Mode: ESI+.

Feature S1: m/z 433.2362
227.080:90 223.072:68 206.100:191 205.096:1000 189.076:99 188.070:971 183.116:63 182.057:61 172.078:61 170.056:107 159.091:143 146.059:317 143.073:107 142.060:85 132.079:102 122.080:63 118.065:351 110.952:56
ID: Ion formula probably C23H33N2O6+. A better scan would help confirm this. Observed at 63 s.
Annotated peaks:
118.065: C8H8N+
122.080: C4H12NO3+
132.079: C9H10N+
146.059: C9H8NO+
159.091: C10H11N2+
183.116: C14H15+
188.070: C11H10NO2+
205.096: C11H13N2O2+
227.080: C13H11N2O2+

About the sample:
Organism: Homo sapiens
Instrument: maXis
Study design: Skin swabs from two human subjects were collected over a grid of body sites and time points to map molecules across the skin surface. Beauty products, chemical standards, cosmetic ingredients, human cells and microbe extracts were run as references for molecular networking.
Material: skin swab
Data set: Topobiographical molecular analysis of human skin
